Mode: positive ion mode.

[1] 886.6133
79.0539 , 7 C6H7+
81.0694 , 3 C6H9+
91.0536 , 10 C7H7+
93.0693 , 5 C7H9+
95.0484 , 2 C6H7O+
95.0847 , 2 C7H11+
104.1063 , 15 C5H14NO+
105.0692 , 5 C8H9+
117.0691 , 3 C9H9+
119.0849 , 3 C9H11+
129.0689 , 2 C10H9+
131.0845 , 4 C10H11+
132.1011 , 3 C6H14NO2+
133.1004 , 2 C10H13+
143.0845 , 2 C11H11+
192.1214 , 4 C8H18NO4+
558.3754 , 6 C33H52NO6+
886.6133 , 100 C55H84NO8+ (precursor)
Annotation: Ion formula probably C55H84NO8+. Observed at 11.0 min.

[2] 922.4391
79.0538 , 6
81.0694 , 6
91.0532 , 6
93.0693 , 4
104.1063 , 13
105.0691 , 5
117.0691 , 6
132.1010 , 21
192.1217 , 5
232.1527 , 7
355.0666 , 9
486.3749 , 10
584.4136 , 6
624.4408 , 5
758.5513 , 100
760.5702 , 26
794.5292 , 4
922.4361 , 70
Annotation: Low-mass fragments fit 132.1010 C6H14NO2+, 117.0691 C9H9+, 104.1063 C5H14NO+, 91.0532 C7H7+, 81.0694 C6H9+, 79.0538 C6H7+. Observed at 11.1 min.

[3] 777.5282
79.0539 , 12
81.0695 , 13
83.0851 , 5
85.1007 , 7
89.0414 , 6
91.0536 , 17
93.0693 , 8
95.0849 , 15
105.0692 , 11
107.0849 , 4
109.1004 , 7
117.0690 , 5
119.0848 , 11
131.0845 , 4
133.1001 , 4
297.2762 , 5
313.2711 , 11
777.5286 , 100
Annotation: Low-mass fragments fit 133.1001 C10H13+, 131.0845 C10H11+, 119.0848 C9H11+, 117.0690 C9H9+, 109.1004 C8H13+, 107.0849 C8H11+, 105.0692 C8H9+, 95.0849 C7H11+, 93.0693 C7H9+, 91.0536 C7H7+, 85.1007 C6H13+, 83.0851 C6H11+, 81.0695 C6H9+, 79.0539 C6H7+. Observed at 11.2 min.

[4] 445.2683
81.0698 , 43 C6H9+
83.0850 , 62 C6H11+
91.8659 , 22
95.0852 , 39 C7H11+
105.0693 , 27 C8H9+
107.0853 , 45 C8H11+
109.1006 , 55 C8H13+
119.0855 , 34 C9H11+
121.1007 , 21 C9H13+
123.0798 , 19 C8H11O+
133.0637 , 20 C9H9O+
133.1005 , 20 C10H13+
135.1163 , 21 C10H15+
151.0743 , 98 C9H11O2+
319.1524 , 29
395.2934 , 26
409.3074 , 34
427.3173 , 100
Annotation: Ion formula C28H38NaO3+; adduct and structure open. Another ion of the same compound would help confirm this. Confidence 0.95. Observed at 11.2 min.

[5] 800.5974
86.0959 , 5 C5H12N+
88.9562 , 3
104.1063 , 100 C5H14NO+
132.1010 , 24 C6H14NO2+
178.1060 , 4
800.5986 , 79 C48H82NO8+ (precursor)
Annotation: Ion formula probably C48H82NO8+. Observed at 11.3 min.

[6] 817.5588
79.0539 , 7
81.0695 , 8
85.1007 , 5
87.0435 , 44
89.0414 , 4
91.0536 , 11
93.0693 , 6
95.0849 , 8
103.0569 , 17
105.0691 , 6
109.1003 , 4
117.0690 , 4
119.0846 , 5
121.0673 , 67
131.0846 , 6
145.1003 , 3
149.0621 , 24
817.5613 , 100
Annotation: Low-mass fragments fit 131.0846 C10H11+, 119.0846 C9H11+, 117.0690 C9H9+, 109.1003 C8H13+, 105.0691 C8H9+, 95.0849 C7H11+, 93.0693 C7H9+, 91.0536 C7H7+, 87.0435 C4H7O2+, 85.1007 C6H13+, 81.0695 C6H9+, 79.0539 C6H7+. Observed at 11.3 min.

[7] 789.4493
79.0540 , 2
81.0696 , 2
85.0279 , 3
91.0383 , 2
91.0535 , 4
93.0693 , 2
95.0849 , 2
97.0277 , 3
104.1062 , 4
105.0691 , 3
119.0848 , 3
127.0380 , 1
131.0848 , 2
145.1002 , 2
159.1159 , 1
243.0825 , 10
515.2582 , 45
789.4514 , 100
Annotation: Low-mass fragments fit 119.0848 C9H11+, 105.0691 C8H9+, 104.1062 C5H14NO+, 97.0277 C5H5O2+, 95.0849 C7H11+, 93.0693 C7H9+, 91.0535 C7H7+, 91.0383 C3H7O3+, 85.0279 C4H5O2+, 81.0696 C6H9+, 79.0540 C6H7+. Observed at 11.3 min.

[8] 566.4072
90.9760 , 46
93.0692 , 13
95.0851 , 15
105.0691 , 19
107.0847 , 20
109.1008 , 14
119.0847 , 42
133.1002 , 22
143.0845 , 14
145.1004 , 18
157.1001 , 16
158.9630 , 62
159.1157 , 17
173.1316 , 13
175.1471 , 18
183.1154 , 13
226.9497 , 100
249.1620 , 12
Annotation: Low-mass fragments fit 173.1316 C13H17+, 159.1157 C12H15+, 157.1001 C12H13+, 145.1004 C11H13+, 143.0845 C11H11+, 133.1002 C10H13+, 119.0847 C9H11+, 109.1008 C8H13+, 107.0847 C8H11+, 105.0691 C8H9+, 95.0851 C7H11+, 93.0692 C7H9+. Observed at 11.6 min.

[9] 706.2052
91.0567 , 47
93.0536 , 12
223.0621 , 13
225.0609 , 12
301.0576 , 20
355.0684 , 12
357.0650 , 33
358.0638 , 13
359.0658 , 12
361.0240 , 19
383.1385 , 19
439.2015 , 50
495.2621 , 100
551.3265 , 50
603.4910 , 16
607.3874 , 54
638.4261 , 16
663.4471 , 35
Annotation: Low-mass fragments fit 93.0536 C3H9O3+. Observed at 11.8 min.

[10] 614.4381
82.0257 , 5 C2H5NNaO+
104.9611 , 23 H2NaO3S+
109.1003 , 3
145.9876 , 11 C2H5NNaO3S+
262.2122 , 3
275.2328 , 6 C17H32NaO+
280.2228 , 28 C15H31NNaO2+
281.2054 , 6
318.2739 , 4
339.1938 , 24 C17H32NaO3S+
356.2209 , 91 C17H35NNaO3S+
371.1587 , 5
374.2319 , 14 C17H37NNaO4S+
398.2309 , 19 C19H37NNaO4S+
516.4700 , 16
578.4133 , 5
596.4279 , 100 C32H63NNaO5S+ (loss of H2O)
614.4405 , 64 C32H65NNaO6S+ (precursor)
Annotation: Ion formula probably C32H65NNaO6S+. Confidence 0.54. Observed at 11.9 min.
Possible structures for C32H65NO6S [M+Na]+ (probability): CC(C)CCCCCCCCCCCC(O)C(CS(=O)(=O)O)NC(=O)C(O)CCCCCCCCCCC(C)C 19%; other 81%

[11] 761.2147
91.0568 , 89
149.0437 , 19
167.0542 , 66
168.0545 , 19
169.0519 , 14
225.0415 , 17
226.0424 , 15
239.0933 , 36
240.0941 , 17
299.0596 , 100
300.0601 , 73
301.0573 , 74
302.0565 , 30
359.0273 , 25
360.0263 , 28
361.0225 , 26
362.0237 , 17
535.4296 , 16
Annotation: Low-mass fragments fit 168.0545 C10H6N3+, 149.0437 C5H9O5+. Observed at 12.0 min.

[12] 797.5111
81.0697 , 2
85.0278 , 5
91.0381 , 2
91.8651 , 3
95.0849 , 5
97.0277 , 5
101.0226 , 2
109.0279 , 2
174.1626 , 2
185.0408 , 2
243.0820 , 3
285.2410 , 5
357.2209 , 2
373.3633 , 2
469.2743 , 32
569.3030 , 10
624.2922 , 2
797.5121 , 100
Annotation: Low-mass fragments fit 109.0279 C6H5O2+, 101.0226 C4H5O3+, 97.0277 C5H5O2+, 95.0849 C7H11+, 91.0381 C3H7O3+, 85.0278 C4H5O2+, 81.0697 C6H9+. Observed at 12.3 min.

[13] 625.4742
83.0850 , 14 C6H11+
97.1005 , 15 C7H13+
106.0493 , 60 C3H8NO3+
115.0859 , 50 C5H11N2O+
145.0598 , 100 C5H9N2O3+
223.2043 , 61 C15H27O+
237.2196 , 36 C16H29O+
252.2305 , 35 C16H30NO+
266.2460 , 21 C17H32NO+
280.2255 , 58 C17H30NO2+
294.2413 , 41 C18H32NO2+
298.2366 , 12 C17H32NO3+
351.2988 , 12 C21H39N2O2+
367.2574 , 32 C20H35N2O4+
381.2722 , 26 C21H37N2O4+
383.3234 , 14 C22H43N2O3+
385.2691 , 20
607.4608 , 14
Annotation: Likely formula C35H64N2O7 ([M+H]+, ion C35H65N2O7+). Class: Carboxylic acids and derivatives. Confidence 0.97. Observed at 12.3 min.
Possible structures for C35H64N2O7 [M+H]+ (probability): CC(C)CCCCCCCC=CCCC(=O)OC(CCCCCCCCCC(C)C)CC(=O)NCC(=O)NC(CO)C(=O)O (in silico) 6%; CCCCCC=CCCCCCCCC(=O)OC(CCCCCCC)CCCCCCC(=O)NCC(=O)NC(CO)C(=O)O 5%; other 89%

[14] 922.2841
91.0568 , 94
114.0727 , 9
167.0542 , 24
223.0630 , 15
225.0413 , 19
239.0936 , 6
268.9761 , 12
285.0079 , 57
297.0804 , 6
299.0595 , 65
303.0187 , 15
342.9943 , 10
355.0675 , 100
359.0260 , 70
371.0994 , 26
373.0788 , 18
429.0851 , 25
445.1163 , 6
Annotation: Likely siloxane background ion. Confidence 0.95. Observed at 12.3 min.

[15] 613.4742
83.0850 , 19 C6H11+
97.1006 , 13 C7H13+
106.0492 , 63 C3H8NO3+
116.0336 , 13 C4H6NO3+
145.0597 , 100 C5H9N2O3+
209.1890 , 13 C14H25O+
223.2048 , 38 C15H27O+
237.2199 , 54 C16H29O+
252.2311 , 21 C16H30NO+
266.2453 , 19 C17H32NO+
280.2252 , 41 C17H30NO2+
294.2403 , 47 C18H32NO2+
312.2516 , 11 C18H34NO3+
367.2559 , 19 C20H35N2O4+
381.2717 , 32 C21H37N2O4+
385.2699 , 17
399.2814 , 24
595.4598 , 15
Annotation: Likely formula C34H64N2O7 ([M+H]+, ion C34H65N2O7+). Class: Carboxylic acids and derivatives. Confidence 0.98. Observed at 12.4 min.
Possible structures for C34H64N2O7 [M+H]+ (probability): CCCCCCCCCCCCCC(=O)OC(CCCCCCC)CCCCCCC(=O)NCC(=O)NC(CO)C(=O)O 7%; CCCCCCCCCCCCC(=O)OC(CCCCCCCC)CCCCCCC(=O)NCC(=O)NC(CO)C(=O)O 3%; CC(C)CCCCCCCCCCC(=O)OC(CCCCCCCCCC(C)C)CC(=O)NCC(=O)NC(CO)C(=O)O (in silico) 3%; other 87%

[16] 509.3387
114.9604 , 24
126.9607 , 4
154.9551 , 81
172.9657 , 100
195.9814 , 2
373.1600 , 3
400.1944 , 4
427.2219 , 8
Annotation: Ranked ion formulas (unconfirmed): C26H54O5PS+ (score 0.20, explains 75%). Observed at 12.5 min.

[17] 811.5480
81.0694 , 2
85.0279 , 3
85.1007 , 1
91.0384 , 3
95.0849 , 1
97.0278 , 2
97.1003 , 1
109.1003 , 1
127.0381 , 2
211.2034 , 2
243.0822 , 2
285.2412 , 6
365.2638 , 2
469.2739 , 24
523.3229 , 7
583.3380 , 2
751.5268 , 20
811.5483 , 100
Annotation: Precursor loses C2H4O2 to 751.5268. Low-mass fragments fit 127.0381 C6H7O3+, 109.1003 C8H13+, 97.1003 C7H13+, 97.0278 C5H5O2+, 95.0849 C7H11+, 91.0384 C3H7O3+, 85.1007 C6H13+, 85.0279 C4H5O2+, 81.0694 C6H9+. Observed at 12.6 min.

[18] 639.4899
81.0695 , 8 C6H9+
83.0851 , 13 C6H11+
88.0388 , 8 C3H6NO2+
95.0849 , 7 C7H11+
97.1005 , 13 C7H13+
106.0492 , 49 C3H8NO3+
116.0334 , 12 C4H6NO3+
121.1004 , 10 C9H13+
135.1159 , 9 C10H15+
145.0598 , 100 C5H9N2O3+
237.2197 , 99 C16H29O+
266.2462 , 44 C17H32NO+
294.2408 , 78 C18H32NO2+
312.2513 , 16 C18H34NO3+
328.2463 , 10 C18H34NO4+
381.2721 , 43 C21H37N2O4+
399.2826 , 28 C21H39N2O5+
621.4795 , 14 C36H65N2O6+ (loss of H2O)
Annotation: Likely formula C36H66N2O7 ([M+H]+, ion C36H67N2O7+). Class: Carboxylic acids and derivatives. Confidence 0.99. Observed at 12.6 min.
Possible structures for C36H66N2O7 [M+H]+ (probability): CC(C)CCCCCCCC=CCCC(=O)OC(CCCCCCCCCCC(C)C)CC(=O)NCC(=O)NC(CO)C(=O)O 30%; CCCCCC=CCCCCCCCC(=O)OC(CCCCCCCC)CCCCCCC(=O)NCC(=O)NC(CO)C(=O)O 11%; other 59%

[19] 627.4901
83.0851 , 13 C6H11+
97.1006 , 12 C7H13+
106.0492 , 58 C3H8NO3+
116.0335 , 16 C4H6NO3+
145.0599 , 100 C5H9N2O3+
223.2042 , 33 C15H27O+
237.2198 , 57 C16H29O+
252.2311 , 14 C16H30NO+
266.2460 , 29 C17H32NO+
280.2257 , 26 C17H30NO2+
294.2408 , 53 C18H32NO2+
298.2353 , 9 C17H32NO3+
312.2518 , 15 C18H34NO3+
367.2567 , 14 C20H35N2O4+
381.2722 , 27 C21H37N2O4+
385.2669 , 11 C20H37N2O5+
399.2829 , 21 C21H39N2O5+
609.4818 , 13
Annotation: Likely formula C35H66N2O7 ([M+H]+, ion C35H67N2O7+). Class: Carboxylic acids and derivatives. Confidence 0.98. Observed at 12.7 min.
Possible structures for C35H66N2O7 [M+H]+ (probability): CCCCCCCCCCCCCCC(=O)OC(CCCCCCC)CCCCCCC(=O)NCC(=O)NC(CO)C(=O)O 7%; NAGlySer 14:0/16:0, CCCCCCCCCCCCCC(=O)OC(CCCCCCCC)CCCCCCC(=O)NCC(=O)NC(CO)C(=O)O 3%; CC(C)CCCCCCCCCCC(=O)OC(CCCCCCCCCCC(C)C)CC(=O)NCC(=O)NC(CO)C(=O)O (in silico) 3%; other 87%

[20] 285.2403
80.9476 , 6
81.0695 , 12 C6H9+
83.0854 , 7 C6H11+
85.1007 , 18 C6H13+
89.0591 , 3
90.9762 , 3
91.8675 , 4
95.0850 , 26 C7H11+ (loss of C10H22O3)
97.1006 , 5 C7H13+ (loss of C10H20O3)
103.0747 , 3 C5H11O2+ (loss of C12H22O)
109.1005 , 13 C8H13+ (loss of C9H20O3)
111.1161 , 5 C8H15+ (loss of C9H18O3)
123.1163 , 5 C9H15+ (loss of C8H18O3)
131.1059 , 2 C7H15O2+ (loss of C10H18O)
137.1320 , 2 C10H17+ (loss of C7H16O3)
211.2038 , 8 C14H27O+ (loss of C3H6O2)
229.2139 , 7 C14H29O2+ (loss of C3H4O)
285.2408 , 100 C17H33O3+ (precursor)
Annotation: A weak lead: MG 14:0, C17H34O4, [M+H-H2O]+. Confidence 0.68. Observed at 12.8 min.

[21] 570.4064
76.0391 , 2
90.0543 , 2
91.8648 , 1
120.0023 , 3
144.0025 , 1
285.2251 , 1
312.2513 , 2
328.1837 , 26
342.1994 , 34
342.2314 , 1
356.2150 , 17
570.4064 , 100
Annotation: Ranked ion formulas (unconfirmed): C32H61NO3PS+ (score 0.09, explains 80%). Low-mass fragments fit 90.0543 C3H8NO2+, 76.0391 C2H6NO2+. Observed at 12.9 min.

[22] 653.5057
81.0695 , 14 C6H9+
83.0851 , 14 C6H11+
95.0849 , 17 C7H11+
97.1006 , 21 C7H13+
106.0492 , 55 C3H8NO3+
109.1004 , 11 C8H13+
116.0335 , 14 C4H6NO3+
121.1004 , 13 C9H13+
135.1158 , 12 C10H15+
145.0598 , 100 C5H9N2O3+
233.2249 , 21 C17H29+
251.2352 , 22 C17H31O+
280.2617 , 55 C18H34NO+
308.2563 , 81 C19H34NO2+
326.2671 , 15 C19H36NO3+
395.2880 , 48 C22H39N2O4+
413.2986 , 30 C22H41N2O5+
635.4955 , 14 C37H67N2O6+ (loss of H2O)
Annotation: [M+H]+ of C37H68N2O7; a weak lead is CCCCCC=CCCCCCCCC(=O)OC(CCCCCCCC)CCCCCCCC(=O)NCC(=O)NC(CO)C(=O)O or something close to it. Class: Carboxylic acids and derivatives. Confidence 0.53. Observed at 12.9 min.
Possible structures for C37H68N2O7 [M+H]+ (probability): CC(C)CCCCCCCC=CCCC(=O)OC(CCCCCCCCCCCC(C)C)CC(=O)NCC(=O)NC(CO)C(=O)O 30%; CCCCCC=CCCCCCCCC(=O)OC(CCCCCCCC)CCCCCCCC(=O)NCC(=O)NC(CO)C(=O)O 8%; other 62%

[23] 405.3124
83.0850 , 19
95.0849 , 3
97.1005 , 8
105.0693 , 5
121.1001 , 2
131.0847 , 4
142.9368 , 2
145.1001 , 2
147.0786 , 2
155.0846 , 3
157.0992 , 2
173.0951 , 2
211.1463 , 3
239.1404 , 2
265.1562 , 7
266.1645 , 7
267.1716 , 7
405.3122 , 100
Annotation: Low-mass fragments fit 155.0846 C12H11+, 145.1001 C11H13+, 131.0847 C10H11+, 121.1001 C9H13+, 105.0693 C8H9+, 97.1005 C7H13+, 95.0849 C7H11+, 83.0850 C6H11+. Observed at 13.0 min.

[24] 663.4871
110.0203 , 1 C3H5NNaO2+
128.0309 , 6 C3H7NNaO3+
334.2332 , 3 C18H33NNaO3+
403.2549 , 2 C21H36N2NaO4+
421.2647 , 11 C21H38N2NaO5+
435.2798 , 2 C22H40N2NaO5+
530.4463 , 1
558.4443 , 1 C33H61NNaO4+ (loss of C3H7NO3)
576.4561 , 14 C33H63NNaO5+ (loss of C3H5NO2)
601.4896 , 2
645.4758 , 5 C36H66N2NaO6+ (loss of H2O)
663.4880 , 100 C36H68N2NaO7+ (precursor)
Annotation: [M+Na]+ of C36H68N2O7; a weak lead is Topostin D (D640), CCCCCCCCCCCCCC(CC(=O)NCC(=O)NC(CO)C(=O)O)OC(=O)CCCCCCCCCCCC(C)C or something close to it. Class: Carboxylic acids and derivatives. Confidence 0.52. Observed at 13.1 min.
Possible structures for C36H68N2O7 [M+Na]+ (probability): CC(C)CCCCCCCCCCCC(=O)OC(CCCCCCCCCCC(C)C)CC(=O)NCC(=O)NC(CO)C(=O)O 30%; Topostin D (D640), CCCCCCCCCCCCCC(CC(=O)NCC(=O)NC(CO)C(=O)O)OC(=O)CCCCCCCCCCCC(C)C 11%; NAGlySer 15:0/16:0, CCCCCCCCCCCCCCC(=O)OC(CCCCCCCC)CCCCCCC(=O)NCC(=O)NC(CO)C(=O)O 4%; CC(C)CCCCCCCCCCCC(CC(=O)NCC(=O)NC(CO)C(=O)O)OC(=O)CCCCCCCCCCC(C)C (in silico) 3%; other 52%

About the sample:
Source given for the study: environmental samples
MS platform: Q Exactive
Preparation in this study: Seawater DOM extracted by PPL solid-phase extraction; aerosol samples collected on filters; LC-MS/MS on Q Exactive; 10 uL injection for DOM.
Material: seawater dissolved organic matter
Extract: PPL solid-phase extraction
Setting: BEAST 2018 mesocosm experiment
Bloom: 3
Title: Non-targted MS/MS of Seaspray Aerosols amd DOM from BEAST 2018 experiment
Tags: DOM, Seaspray, Aerosol
Accession: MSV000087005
